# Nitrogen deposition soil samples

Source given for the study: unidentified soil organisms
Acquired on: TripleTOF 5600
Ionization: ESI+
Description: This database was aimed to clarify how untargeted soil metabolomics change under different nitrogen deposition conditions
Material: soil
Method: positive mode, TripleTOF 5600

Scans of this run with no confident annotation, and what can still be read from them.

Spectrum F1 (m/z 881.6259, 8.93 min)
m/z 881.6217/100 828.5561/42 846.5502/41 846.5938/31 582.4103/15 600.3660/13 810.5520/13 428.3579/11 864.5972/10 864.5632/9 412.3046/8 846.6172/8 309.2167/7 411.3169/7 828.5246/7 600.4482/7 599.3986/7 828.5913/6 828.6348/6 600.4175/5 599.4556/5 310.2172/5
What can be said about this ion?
Neutral losses: NH3 to 864.5972, H2O + NH3 to 846.5938. Formula: undetermined. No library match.

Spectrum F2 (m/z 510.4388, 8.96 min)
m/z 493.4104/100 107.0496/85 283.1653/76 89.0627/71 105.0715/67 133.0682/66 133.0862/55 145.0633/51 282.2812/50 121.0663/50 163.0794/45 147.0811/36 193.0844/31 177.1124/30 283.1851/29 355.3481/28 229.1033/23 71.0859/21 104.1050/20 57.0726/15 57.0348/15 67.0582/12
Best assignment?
Neutral losses: NH3 to 493.4104. Small ions: 71.0859 C5H11+, 57.0348 C3H5O+. Formula: undetermined. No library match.

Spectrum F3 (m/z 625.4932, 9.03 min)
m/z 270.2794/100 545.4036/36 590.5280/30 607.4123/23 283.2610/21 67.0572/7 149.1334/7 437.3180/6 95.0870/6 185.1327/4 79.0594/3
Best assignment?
Small ions: 149.1334 C11H17+, 95.0870 C7H11+. Formula: undetermined. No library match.

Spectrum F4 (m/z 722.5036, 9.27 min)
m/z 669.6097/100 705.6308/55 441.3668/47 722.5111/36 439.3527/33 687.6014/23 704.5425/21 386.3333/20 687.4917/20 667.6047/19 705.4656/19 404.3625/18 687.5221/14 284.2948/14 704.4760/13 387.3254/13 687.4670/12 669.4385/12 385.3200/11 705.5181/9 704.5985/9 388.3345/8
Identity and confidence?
Neutral losses: H2O + NH3 to 687.4670. Formula: undetermined. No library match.

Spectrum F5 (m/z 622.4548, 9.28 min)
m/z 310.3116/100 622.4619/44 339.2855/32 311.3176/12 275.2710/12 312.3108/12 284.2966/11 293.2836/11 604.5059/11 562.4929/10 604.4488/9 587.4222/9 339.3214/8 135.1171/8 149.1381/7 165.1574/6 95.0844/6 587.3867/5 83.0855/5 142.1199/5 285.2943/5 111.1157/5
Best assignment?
Small ions: 149.1381 C5H17N4O+, 135.1171 C10H15+. Formula: undetermined. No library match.

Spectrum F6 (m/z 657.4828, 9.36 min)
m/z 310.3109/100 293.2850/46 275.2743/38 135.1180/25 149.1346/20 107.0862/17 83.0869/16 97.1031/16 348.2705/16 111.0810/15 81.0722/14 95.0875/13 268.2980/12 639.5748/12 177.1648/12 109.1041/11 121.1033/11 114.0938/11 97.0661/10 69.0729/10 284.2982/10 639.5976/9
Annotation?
Small ions: 135.1180 C10H15+, 107.0862 C8H11+, 97.0661 C6H9O+, 83.0869 C6H11+. Formula: undetermined. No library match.

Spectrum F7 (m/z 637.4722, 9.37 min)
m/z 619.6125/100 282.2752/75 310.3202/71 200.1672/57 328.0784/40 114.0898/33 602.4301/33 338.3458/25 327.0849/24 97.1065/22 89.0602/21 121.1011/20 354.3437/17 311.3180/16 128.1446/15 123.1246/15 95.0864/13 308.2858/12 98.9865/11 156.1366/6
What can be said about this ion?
Small ions: 128.1446 C8H18N+, 121.1011 C9H13+, 95.0864 C7H11+, 89.0602 C4H9O2+. Possible markers: 89.0602 (polyethylene glycol unit). Formula: undetermined. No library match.

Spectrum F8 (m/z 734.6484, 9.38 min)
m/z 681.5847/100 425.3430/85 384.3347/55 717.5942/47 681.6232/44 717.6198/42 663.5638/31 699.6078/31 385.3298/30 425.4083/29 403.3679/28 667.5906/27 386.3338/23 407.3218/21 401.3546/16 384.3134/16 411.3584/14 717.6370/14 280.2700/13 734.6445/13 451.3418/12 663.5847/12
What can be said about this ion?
Ion formula probably C42H88NO8+. Another ion of the same compound would help confirm this.

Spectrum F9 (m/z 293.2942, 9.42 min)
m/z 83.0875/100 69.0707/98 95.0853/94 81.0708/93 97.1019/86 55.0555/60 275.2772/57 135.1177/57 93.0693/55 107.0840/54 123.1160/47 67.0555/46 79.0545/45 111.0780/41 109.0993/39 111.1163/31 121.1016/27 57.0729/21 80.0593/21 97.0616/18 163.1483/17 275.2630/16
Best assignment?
Small ions: 163.1483 C12H19+, 135.1177 C10H15+, 121.1016 C9H13+, 111.1163 C8H15+, 97.1019 C7H13+, 81.0708 C6H9+, 79.0545 C6H7+, 69.0707 C5H9+, 67.0555 C5H7+, 55.0555 C4H7+. Formula: undetermined. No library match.

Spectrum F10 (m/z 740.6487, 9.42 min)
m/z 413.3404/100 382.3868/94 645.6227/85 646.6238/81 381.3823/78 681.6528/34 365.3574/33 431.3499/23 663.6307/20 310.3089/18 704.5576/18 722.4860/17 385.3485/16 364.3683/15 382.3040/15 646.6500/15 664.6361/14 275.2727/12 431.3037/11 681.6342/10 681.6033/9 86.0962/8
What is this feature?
Small ions: 86.0962 C5H12N+. Formula: undetermined. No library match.

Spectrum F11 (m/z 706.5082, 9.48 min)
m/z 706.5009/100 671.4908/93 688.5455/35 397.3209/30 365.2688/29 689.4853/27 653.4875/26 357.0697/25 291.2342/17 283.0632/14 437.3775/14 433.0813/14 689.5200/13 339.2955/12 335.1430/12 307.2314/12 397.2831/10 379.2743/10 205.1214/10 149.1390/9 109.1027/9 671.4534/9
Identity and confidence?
Neutral losses: NH3 to 689.4853. Small ions: 149.1390 C5H17N4O+. Formula: undetermined. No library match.

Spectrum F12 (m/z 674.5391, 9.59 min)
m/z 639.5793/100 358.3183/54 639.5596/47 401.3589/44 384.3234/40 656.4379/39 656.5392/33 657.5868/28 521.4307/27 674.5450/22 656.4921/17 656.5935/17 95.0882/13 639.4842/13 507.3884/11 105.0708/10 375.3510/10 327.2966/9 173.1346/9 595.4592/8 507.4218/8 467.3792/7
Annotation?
Small ions: 105.0708 C8H9+. Formula: undetermined. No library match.

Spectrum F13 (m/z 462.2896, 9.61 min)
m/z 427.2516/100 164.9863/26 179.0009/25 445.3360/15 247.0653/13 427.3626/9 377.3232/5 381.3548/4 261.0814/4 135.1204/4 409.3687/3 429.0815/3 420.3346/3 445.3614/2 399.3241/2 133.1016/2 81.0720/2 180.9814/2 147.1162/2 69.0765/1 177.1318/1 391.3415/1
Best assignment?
Neutral losses: H2O + NH3 to 427.2516. Tentative formulas, best first: C23H44NO6S+ (56% of fragment height). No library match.

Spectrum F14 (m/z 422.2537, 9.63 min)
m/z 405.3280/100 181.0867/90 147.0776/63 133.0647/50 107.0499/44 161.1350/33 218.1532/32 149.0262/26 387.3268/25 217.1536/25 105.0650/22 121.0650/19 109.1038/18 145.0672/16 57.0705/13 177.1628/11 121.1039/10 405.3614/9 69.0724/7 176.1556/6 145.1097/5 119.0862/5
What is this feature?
Ion formula probably C23H36NO6+. Another ion of the same compound would help confirm this.

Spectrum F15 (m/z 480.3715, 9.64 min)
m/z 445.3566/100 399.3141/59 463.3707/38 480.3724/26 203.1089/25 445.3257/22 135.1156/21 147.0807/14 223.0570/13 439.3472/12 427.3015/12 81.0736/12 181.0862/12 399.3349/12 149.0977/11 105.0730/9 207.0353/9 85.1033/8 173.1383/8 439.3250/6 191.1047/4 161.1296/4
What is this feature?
Small ions: 173.1383 C7H17N4O+. Tentative formulas, best first: C25H54NO5S+ (71% of fragment height). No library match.
